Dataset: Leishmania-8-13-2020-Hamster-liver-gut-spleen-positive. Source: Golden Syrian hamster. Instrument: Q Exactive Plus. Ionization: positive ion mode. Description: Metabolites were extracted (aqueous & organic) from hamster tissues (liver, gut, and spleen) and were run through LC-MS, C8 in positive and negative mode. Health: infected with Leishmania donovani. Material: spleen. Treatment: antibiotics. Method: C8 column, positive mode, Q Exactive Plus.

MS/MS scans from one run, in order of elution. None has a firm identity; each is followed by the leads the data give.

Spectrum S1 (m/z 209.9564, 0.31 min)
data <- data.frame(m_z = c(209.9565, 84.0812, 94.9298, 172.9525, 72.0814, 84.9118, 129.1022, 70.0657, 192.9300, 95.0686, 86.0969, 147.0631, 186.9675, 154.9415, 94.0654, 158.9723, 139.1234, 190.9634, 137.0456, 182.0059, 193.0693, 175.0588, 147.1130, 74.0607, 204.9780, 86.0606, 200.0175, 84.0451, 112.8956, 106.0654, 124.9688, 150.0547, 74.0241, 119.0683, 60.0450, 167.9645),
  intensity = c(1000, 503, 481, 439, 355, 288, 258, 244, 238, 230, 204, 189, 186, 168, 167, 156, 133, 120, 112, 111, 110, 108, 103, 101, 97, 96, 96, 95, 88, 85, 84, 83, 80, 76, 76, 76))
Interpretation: Neutral losses: NH3 to 192.9300. No confident formula. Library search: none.

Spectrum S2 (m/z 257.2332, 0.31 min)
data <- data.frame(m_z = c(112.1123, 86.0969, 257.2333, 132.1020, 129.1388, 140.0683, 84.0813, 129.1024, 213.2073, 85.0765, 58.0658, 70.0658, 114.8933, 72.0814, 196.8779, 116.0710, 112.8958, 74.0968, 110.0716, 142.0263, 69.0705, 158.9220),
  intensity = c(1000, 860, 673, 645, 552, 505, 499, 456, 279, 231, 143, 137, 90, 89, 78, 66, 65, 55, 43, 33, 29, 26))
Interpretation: Fragments with one fitting formula: 129.1388 C7H17N2+, 112.1123 C7H14N+, 86.0969 C5H12N+, 85.0765 C4H9N2+, 84.0813 C5H10N+, 74.0968 C4H12N+, 72.0814 C4H10N+, 70.0658 C4H8N+, 58.0658 C3H8N+. Possible markers: 86.0969 (leucine or isoleucine immonium), 84.0813 (lysine or pipecolate immonium). No confident formula. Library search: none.

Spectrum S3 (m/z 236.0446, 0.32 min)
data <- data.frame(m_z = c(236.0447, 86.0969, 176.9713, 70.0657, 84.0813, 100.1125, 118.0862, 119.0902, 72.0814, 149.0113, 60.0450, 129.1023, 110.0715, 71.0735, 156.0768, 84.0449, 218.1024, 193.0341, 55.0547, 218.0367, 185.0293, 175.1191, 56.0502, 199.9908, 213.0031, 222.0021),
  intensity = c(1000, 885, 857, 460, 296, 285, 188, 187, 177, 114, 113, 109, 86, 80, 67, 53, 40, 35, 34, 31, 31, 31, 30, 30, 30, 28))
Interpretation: Tentative composition C6H16KNO4P+. This ion alone may not settle the call.
Assigned peaks: 236.0447 C6H16KNO4P+ (precursor) | 176.9713 C3H7KO4P+ | 100.1125 C6H14N+ | 86.0969 C5H12N+ | 84.0813 C5H10N+ | 84.0449 C4H6NO+ | 72.0814 C4H10N+ | 70.0657 C4H8N+ | 60.0450 C2H6NO+
